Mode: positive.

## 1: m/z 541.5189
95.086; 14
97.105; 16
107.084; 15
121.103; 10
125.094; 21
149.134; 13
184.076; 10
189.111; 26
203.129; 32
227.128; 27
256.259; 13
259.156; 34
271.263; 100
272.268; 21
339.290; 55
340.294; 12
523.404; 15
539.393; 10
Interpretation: Tentative composition C34H69O4+. tR 8.3 min.

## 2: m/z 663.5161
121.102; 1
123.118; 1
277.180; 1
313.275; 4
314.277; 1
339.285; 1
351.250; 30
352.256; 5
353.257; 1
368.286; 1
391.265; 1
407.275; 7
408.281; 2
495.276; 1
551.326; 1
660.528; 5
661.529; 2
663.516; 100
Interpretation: Ion C38H72NaO7+, likely [M+Na]+ of C38H72O7; structure open. (p = 0.84). tR 9.2 min.
Candidates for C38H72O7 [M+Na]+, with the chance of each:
  CCCCCCCCCCCCCCCC(=O)OCC(CO)OC(=O)CCCCCCCC(=O)OCCCCCCCCCC (in silico), p=0.07
  CCCCCCCCCCCCCCCC(=O)OCC(CO)OC(=O)CCCCCCCCCCCCCCCC(=O)OCC (in silico), p=0.04
  something else, p=0.89
Peaks:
  313.275 C19H37O3+
  351.250 C19H36NaO4+
  407.275 C22H40NaO5+
  663.516 precursor

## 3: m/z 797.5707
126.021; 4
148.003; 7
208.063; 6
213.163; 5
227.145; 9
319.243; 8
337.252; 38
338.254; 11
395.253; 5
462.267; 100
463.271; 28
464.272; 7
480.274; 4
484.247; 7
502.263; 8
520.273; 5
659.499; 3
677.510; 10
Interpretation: Tentative composition C44H81N2O8S+. Another ion of the same compound would help confirm this. tR 9.1 min.

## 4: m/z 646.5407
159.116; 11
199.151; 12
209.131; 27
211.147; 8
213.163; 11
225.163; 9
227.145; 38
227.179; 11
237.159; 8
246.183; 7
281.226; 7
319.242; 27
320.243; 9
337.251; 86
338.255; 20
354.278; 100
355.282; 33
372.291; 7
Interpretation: Tentative composition C40H72NO5+. (p = 0.84). tR 8.6 min.
Peaks:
  209.131 C16H17+
  213.163 C16H21+
  225.163 C17H21+
  227.179 C17H23+
  281.226 C21H29+
  319.242 C24H31+
  337.251 C24H33O+
  372.291 C24H38NO2+

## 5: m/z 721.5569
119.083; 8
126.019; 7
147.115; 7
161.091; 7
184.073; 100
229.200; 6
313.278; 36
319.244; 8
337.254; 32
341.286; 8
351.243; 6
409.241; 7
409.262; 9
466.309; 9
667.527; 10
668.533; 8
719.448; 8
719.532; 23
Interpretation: Precursor loses 3 H2O to 667.527. By mass alone: 126.019 C5H4NO3+. tR 8.5 min.

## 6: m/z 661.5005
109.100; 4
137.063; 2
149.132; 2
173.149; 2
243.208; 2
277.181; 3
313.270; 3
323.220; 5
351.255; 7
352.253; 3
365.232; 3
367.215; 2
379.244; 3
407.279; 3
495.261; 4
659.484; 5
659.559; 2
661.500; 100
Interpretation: By mass alone: 149.132 C11H17+. tR 8.9 min.

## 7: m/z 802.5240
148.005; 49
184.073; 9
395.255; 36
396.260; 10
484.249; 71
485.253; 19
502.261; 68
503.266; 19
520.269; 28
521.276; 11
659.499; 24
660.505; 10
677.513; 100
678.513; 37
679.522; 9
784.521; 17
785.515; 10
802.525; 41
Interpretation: Ion C44H77NNaO8S+, likely [M+Na]+ of C44H77NO8S; structure open. Another ion of the same compound would help confirm this. (p = 0.90). tR 9.0 min.
Peaks:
  148.005 C2H7NNaO3S+
  184.073 C10H11NNaO+
  395.255 C24H36NaO3+
  484.249 C26H39NNaO4S+
  502.261 C26H41NNaO5S+
  520.269 C26H43NNaO6S+
  521.276 C26H44NNaO6S+•
  802.525 precursor

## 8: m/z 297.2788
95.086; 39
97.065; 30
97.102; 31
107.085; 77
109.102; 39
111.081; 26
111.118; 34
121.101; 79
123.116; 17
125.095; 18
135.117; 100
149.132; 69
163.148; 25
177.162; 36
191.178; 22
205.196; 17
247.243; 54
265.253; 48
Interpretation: A weak lead: FA 18:1 methyl ester, C19H36O2, [M+H]+. (p = 0.56). tR 8.3 min.
Peaks:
  95.086 C7H11+
  97.065 C6H9O+
  97.102 C7H13+
  107.085 C8H11+
  109.102 C8H13+
  111.081 C7H11O+
  121.101 C9H13+
  123.116 C9H15+
  125.095 C8H13O+
  135.117 C10H15+
  149.132 C11H17+
  163.148 C12H19+
  247.243 C18H31+ (loss of CH6O2)
  265.253 C18H33O+ (loss of CH4O)

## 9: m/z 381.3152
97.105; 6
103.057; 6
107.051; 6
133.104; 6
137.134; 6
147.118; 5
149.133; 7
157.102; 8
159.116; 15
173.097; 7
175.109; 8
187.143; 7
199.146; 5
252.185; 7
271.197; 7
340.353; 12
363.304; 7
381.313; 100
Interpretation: Tentative composition C27H41O+. tR 8.8 min.

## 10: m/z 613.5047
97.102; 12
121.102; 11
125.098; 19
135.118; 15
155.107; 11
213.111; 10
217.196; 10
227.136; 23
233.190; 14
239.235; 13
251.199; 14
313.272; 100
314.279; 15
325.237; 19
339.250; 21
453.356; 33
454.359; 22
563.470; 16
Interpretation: By mass alone: 155.107 C9H15O2+, 97.102 C7H13+. tR 8.8 min.

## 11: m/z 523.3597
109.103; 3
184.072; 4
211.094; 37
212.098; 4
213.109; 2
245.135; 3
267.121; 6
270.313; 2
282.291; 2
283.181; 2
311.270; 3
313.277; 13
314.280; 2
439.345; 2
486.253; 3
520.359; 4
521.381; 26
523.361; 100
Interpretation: Tentative composition C28H52NaO7+. (p = 0.54). tR 8.0 min.
Peaks:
  184.072 C9H12O4+•
  211.094 C9H16NaO4+
  245.135 C10H22NaO5+
  267.121 C12H20NaO5+
  523.361 precursor

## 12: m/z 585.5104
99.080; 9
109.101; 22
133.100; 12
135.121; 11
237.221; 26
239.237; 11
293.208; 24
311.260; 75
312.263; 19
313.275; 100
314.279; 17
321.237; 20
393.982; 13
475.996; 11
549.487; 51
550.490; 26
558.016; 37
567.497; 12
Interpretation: Tentative composition C35H69O6+. tR 9.0 min.

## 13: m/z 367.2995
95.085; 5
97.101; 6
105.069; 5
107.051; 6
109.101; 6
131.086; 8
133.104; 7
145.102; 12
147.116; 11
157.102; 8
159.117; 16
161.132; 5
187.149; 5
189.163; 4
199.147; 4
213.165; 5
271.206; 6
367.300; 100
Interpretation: Tentative composition C26H39O+. (p = 0.54). tR 8.6 min.
Peaks:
  95.085 C7H11+
  97.101 C7H13+
  105.069 C8H9+
  109.101 C8H13+
  131.086 C10H11+
  145.102 C11H13+
  147.116 C11H15+
  157.102 C12H13+
  159.117 C12H15+
  161.132 C12H17+
  189.163 C14H21+
  271.206 C19H27O+ (loss of C7H12)
  367.300 precursor

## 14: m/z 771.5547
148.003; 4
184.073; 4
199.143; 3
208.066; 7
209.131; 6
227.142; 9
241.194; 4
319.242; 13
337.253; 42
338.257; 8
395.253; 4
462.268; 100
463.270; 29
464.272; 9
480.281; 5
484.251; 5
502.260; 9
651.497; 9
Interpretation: Tentative composition C42H79N2O8S+. Another ion of the same compound would help confirm this. tR 8.9 min.

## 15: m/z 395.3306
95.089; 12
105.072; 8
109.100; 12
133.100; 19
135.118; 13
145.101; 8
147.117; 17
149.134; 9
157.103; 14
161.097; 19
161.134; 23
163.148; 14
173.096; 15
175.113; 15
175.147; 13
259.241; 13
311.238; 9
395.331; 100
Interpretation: Tentative composition C28H43O+. tR 8.8 min.

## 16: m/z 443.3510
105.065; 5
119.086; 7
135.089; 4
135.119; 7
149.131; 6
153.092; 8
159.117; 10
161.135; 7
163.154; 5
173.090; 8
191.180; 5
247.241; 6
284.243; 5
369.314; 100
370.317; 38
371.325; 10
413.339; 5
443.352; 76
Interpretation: Tentative composition C29H47O3+. (p = 0.81). tR 8.7 min.
Candidates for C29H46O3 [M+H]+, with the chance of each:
  CC=CC(OC(=O)CC)C(C)C1CCC2C3CC(OC)C45CC4CCC5(C)C3CCC12C, p=0.13
  CC(=O)OCC(C)C(=O)CCC(C)C1CCC2C3CC=C4CCCCC4(C)C3CCC12C, p=0.04
  COC(=O)C12CCCC(C)C1C1=CCC3C(C)(CCC4C(C)(C)C(O)CCC43C)C1CC2, p=0.04
  something else, p=0.79
Peaks:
  119.086 C9H11+
  153.092 C9H13O2+
  159.117 C12H15+
  191.180 C14H23+
  247.241 C18H31+
  369.314 C26H41O+ (loss of C3H6O2)
  443.352 precursor

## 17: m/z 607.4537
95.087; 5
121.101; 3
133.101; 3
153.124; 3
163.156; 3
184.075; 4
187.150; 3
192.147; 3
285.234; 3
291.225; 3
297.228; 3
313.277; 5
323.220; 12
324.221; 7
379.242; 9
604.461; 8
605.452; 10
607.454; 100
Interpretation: By mass alone: 163.156 C6H19N4O+, 133.101 C10H13+, 121.101 C9H13+. tR 8.5 min.

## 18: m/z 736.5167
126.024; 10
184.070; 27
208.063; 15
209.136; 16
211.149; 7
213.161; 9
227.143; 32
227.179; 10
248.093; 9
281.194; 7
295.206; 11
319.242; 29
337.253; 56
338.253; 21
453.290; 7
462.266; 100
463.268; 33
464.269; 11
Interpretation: Tentative composition C42H74NO7S+. (p = 0.52). tR 8.9 min.
Peaks:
  208.063 C7H14NO4S+
  209.136 C13H21S+
  211.149 C16H19+
  227.143 C16H19O+
  227.179 C17H23+
  281.194 C17H29OS+
  295.206 C21H27O+
  319.242 C24H31+
  337.253 C24H33O+
  338.253 C16H36NO6+
  462.266 C26H40NO4S+

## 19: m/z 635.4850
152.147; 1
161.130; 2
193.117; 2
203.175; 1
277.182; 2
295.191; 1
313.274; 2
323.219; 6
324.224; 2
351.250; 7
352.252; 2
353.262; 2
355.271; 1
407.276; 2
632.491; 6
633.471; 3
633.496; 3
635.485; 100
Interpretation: Unassigned. tR 8.8 min.

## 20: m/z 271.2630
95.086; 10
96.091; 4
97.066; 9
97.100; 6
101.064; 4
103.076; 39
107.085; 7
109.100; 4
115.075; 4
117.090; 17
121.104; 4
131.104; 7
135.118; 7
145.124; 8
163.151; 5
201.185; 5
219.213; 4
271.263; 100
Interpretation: Tentatively Methyl hexadecanoate, CCCCCCCCCCCCCCCC(=O)OC or a related isomer (C17H34O2, [M+H]+). tR 8.3 min.

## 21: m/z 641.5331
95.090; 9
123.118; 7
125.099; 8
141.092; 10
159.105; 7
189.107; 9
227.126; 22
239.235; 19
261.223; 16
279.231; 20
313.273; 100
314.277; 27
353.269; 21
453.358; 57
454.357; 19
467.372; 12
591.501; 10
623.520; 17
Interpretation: Tentative composition C38H73O7+. (p = 0.54). tR 9.1 min.
Peaks:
  123.118 C9H15+
  279.231 C18H31O2+
  313.273 C19H37O3+
  353.269 C21H37O4+
  453.358 C27H49O5+
  467.372 C28H51O5+

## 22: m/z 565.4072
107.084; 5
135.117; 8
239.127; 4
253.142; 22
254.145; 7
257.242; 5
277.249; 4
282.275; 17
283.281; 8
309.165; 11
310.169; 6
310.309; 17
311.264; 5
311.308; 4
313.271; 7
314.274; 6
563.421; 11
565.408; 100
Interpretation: By mass alone: 135.117 C10H15+. tR 8.5 min.

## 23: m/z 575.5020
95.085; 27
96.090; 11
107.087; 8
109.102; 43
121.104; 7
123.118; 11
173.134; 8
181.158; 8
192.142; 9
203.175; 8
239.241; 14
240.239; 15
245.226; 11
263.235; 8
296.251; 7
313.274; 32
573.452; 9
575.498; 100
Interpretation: By mass alone: 95.085 C7H11+. tR 9.1 min.

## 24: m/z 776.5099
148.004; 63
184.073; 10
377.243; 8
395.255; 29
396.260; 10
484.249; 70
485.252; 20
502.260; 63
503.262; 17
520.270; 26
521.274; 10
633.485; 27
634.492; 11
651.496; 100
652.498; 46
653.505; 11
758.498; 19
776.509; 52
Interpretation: Ion C42H75NNaO8S+, likely [M+Na]+ of C42H75NO8S; structure open. Another ion of the same compound would help confirm this. (p = 0.77). tR 8.9 min.
Peaks:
  148.004 C2H7NNaO3S+
  184.073 C10H11NNaO+
  395.255 C24H36NaO3+
  484.249 C25H40O7S+•
  502.260 C26H41NNaO5S+
  520.270 C26H43NNaO6S+
  651.496 C40H68NaO5+
  653.505 C38H71NO5S+•
  758.498 C42H73NNaO7S+ (loss of H2O)
  776.509 precursor

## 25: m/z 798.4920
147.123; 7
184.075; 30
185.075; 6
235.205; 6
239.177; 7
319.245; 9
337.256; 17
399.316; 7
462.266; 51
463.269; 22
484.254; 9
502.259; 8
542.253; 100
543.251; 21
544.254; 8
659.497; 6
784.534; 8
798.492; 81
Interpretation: By mass alone: 147.123 C5H15N4O+. tR 9.0 min.

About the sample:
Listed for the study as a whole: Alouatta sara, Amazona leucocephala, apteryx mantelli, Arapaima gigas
MS platform: maXis
Sample metadata: extract: methanol, 6x diluted; method: Kinetex Polar C18, qTOF maXis, positive mode
Study: FB-IIN-GNPS Bile acids animal extracts 88 pos
